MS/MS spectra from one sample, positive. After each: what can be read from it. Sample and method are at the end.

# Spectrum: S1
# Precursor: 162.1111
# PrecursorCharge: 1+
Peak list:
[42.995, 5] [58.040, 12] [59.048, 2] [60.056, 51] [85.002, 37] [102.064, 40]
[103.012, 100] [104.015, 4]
Tentative composition C7H16NO3+. A better scan would help confirm this. RT 0.4 min.

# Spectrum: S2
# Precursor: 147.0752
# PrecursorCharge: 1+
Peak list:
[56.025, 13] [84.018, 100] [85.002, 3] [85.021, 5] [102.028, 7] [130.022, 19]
Tentative composition C5H11N2O3+. Some main peaks are unassigned, so the spectrum may be mixed. RT 0.5 min.

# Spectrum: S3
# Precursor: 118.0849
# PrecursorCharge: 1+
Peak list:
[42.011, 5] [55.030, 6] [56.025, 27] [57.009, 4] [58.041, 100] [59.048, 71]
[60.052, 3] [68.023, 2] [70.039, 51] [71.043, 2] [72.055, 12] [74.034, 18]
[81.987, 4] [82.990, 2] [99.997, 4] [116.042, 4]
The ion is C5H12NO2+. RT 0.5 min.

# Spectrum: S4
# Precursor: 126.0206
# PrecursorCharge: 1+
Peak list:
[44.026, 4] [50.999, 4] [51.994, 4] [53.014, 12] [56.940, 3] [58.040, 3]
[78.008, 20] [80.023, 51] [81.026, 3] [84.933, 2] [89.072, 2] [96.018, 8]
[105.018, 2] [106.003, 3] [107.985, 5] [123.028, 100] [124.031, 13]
Tentative composition C2H8NO3S+. A better scan would help confirm this. Some main peaks are unassigned, so the spectrum may be mixed. RT 0.6 min.

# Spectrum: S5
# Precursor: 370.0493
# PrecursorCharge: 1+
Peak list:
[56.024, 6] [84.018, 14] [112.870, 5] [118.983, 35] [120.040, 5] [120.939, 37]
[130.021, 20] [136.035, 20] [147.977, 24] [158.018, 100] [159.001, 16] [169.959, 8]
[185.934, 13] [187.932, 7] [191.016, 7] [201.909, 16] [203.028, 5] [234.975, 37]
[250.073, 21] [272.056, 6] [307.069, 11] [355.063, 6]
Tentatively adenosine 5'-monophosphate, Nc1ncnc2c1ncn2C1OC(COP(=O)(O)O)C(O)C1O (C10H14N5O7P, [M+Na]+). A better scan would help confirm this. RT 0.6 min.
Peak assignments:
  234.975: C5H4N2O7P+ (C5H10N3Na lost)
Chance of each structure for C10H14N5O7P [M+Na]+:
  0.64 adenosine 5'-monophosphate, Nc1ncnc2c1ncn2C1OC(COP(=O)(O)O)C(O)C1O
  0.03 3'-AMP, Nc1ncnc2c1ncn2C1OC(CO)C(OP(=O)(O)O)C1O
  0.33 other

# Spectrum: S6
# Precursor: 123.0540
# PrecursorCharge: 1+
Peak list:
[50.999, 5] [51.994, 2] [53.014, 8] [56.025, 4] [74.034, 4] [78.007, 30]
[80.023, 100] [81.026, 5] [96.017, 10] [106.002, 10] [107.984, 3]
The ion is C6H7N2O+. RT 0.6 min.

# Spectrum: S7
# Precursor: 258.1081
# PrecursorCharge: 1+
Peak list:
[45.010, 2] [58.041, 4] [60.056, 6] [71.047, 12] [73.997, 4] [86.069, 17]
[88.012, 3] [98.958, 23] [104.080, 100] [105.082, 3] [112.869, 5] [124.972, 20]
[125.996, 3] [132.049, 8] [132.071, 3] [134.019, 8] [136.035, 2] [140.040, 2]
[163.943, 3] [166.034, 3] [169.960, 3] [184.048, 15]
Tentative composition C8H21NO6P+. A better scan would help confirm this. Some main peaks are unassigned, so the spectrum may be mixed. RT 0.7 min.

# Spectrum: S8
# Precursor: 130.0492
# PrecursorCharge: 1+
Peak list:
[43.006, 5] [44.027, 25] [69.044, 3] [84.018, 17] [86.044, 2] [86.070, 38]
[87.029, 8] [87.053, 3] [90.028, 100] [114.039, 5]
Tentative composition C5H8NO3+. Some main peaks are unassigned, so the spectrum may be mixed. RT 0.7 min.

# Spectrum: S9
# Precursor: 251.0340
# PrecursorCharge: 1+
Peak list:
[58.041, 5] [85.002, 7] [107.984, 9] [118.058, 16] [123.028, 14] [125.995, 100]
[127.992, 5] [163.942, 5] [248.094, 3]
Tentative composition C4H15N2O6S2+. A better scan would help confirm this. Some main peaks are unassigned, so the spectrum may be mixed. RT 0.9 min.

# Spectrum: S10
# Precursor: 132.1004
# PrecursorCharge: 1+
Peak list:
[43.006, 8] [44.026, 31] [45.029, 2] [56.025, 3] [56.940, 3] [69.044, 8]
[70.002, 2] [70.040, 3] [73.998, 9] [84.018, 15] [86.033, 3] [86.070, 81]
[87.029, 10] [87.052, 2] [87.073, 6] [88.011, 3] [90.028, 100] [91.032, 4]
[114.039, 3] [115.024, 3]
The ion is C6H14NO2+. A better scan would help confirm this. Some main peaks are unassigned, so the spectrum may be mixed. RT 0.9 min.

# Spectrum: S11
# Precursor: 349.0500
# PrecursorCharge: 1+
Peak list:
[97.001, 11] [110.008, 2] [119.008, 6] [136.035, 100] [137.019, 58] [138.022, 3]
Tentative composition C10H14N4O8P+. A better scan would help confirm this. RT 1.0 min.
Peak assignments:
  119.008: C2H3N2O4+
  137.019: C2H5N2O5+
Chance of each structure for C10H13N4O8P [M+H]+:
  0.43 Inosine-5'-monophosphate, O=c1nc[nH]c2c1ncn2C1OC(COP(=O)(O)O)C(O)C1O
  0.57 other

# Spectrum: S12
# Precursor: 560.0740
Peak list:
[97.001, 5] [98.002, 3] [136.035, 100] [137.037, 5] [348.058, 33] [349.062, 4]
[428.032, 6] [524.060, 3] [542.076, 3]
Likely Adenosine 5'-diphosphoribose, Nc1ncnc2c1ncn2C1OC(COP(=O)(O)OP(=O)(O)OCC(O)C(O)C(O)C=O)C(O)C1O or a close isomer (C15H23N5O14P2, [M+H]+). A better scan would help confirm this. RT 1.0 min.
Chance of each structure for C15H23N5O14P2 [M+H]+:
  0.11 Adenosine 5'-diphosphoribose, Nc1ncnc2c1ncn2C1OC(COP(=O)(O)OP(=O)(O)OCC2OC(O)C(O)C2O)C(O)C1O
  0.89 other

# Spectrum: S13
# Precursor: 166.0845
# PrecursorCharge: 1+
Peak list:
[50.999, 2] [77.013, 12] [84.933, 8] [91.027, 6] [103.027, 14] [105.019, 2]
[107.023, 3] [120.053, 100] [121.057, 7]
Tentative composition C9H12NO2+. A better scan would help confirm this. Some main peaks are unassigned, so the spectrum may be mixed. RT 1.3 min.

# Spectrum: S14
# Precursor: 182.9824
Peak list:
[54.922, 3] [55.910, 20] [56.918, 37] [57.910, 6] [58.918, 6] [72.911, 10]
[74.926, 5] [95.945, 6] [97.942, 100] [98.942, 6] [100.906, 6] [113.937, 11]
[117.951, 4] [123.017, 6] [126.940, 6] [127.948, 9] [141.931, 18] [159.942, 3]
Likely inorganic or metal-containing ion. RT 1.4 min.

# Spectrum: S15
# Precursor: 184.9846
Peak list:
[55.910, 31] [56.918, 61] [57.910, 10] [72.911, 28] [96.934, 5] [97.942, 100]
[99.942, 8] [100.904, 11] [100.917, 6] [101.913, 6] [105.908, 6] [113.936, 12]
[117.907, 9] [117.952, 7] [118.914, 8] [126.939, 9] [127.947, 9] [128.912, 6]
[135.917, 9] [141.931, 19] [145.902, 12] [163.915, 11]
Likely inorganic or metal-containing ion. RT 2.2 min.

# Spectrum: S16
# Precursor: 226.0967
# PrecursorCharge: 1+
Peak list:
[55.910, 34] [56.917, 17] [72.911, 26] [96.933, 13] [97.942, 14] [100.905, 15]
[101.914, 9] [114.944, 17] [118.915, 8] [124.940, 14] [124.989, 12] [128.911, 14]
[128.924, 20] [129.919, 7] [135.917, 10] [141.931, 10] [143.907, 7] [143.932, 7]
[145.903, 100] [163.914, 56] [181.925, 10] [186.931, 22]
Tentative composition C12H17ClNO+. A better scan would help confirm this. Some main peaks are unassigned, so the spectrum may be mixed. RT 3.8 min.

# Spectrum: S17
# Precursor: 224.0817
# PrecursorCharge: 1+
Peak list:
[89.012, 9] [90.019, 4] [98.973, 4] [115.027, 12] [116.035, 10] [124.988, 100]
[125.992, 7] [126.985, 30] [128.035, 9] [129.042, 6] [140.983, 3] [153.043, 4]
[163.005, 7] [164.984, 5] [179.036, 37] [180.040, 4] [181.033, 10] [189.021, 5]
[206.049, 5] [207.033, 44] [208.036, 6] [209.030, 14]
The ion is C12H15ClNO+. A better scan would help confirm this. Some main peaks are unassigned, so the spectrum may be mixed. RT 4.0 min.

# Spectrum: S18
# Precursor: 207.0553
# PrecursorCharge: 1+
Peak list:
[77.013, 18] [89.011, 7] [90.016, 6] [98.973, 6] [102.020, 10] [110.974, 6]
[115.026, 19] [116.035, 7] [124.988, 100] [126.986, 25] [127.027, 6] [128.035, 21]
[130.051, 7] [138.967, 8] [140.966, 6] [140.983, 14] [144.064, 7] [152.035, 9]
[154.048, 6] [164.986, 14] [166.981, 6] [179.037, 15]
Tentative composition C12H12ClO+. A better scan would help confirm this. Some main peaks are unassigned, so the spectrum may be mixed. RT 4.0 min.

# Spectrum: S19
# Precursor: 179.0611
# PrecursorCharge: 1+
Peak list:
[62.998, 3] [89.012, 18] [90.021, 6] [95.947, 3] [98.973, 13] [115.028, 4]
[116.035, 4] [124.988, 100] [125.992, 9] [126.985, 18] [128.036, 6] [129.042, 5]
The ion is C11H12Cl+. A better scan would help confirm this. Some main peaks are unassigned, so the spectrum may be mixed. RT 4.1 min.

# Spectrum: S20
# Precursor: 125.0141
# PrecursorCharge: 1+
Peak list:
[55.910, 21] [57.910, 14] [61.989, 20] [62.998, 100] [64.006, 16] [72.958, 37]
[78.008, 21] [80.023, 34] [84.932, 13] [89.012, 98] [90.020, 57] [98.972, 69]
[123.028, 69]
Tentative composition C7H6Cl+. A better scan would help confirm this. Some main peaks are unassigned, so the spectrum may be mixed. RT 4.1 min.

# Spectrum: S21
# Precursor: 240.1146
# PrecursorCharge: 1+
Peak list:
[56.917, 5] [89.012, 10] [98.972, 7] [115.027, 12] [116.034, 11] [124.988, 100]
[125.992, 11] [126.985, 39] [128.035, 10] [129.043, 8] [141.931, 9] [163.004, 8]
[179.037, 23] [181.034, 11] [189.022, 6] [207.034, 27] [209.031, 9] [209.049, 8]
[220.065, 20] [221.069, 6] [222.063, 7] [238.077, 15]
No formula scored well. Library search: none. RT 4.4 min.

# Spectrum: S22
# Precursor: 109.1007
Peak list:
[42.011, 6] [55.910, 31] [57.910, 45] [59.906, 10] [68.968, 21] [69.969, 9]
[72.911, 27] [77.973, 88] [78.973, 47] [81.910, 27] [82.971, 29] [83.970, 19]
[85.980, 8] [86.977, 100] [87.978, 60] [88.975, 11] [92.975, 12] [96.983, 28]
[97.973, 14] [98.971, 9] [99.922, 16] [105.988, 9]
Tentative composition C8H13+. Another ion of the same compound would help confirm this. Some main peaks are unassigned, so the spectrum may be mixed. RT 4.6 min.

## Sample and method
Organism or sample type: Mus musculus
MS platform: impact II
Sample: material: brown adipose tissue; method: reversed-phase C18, positive mode, Impact II QTOF
Project: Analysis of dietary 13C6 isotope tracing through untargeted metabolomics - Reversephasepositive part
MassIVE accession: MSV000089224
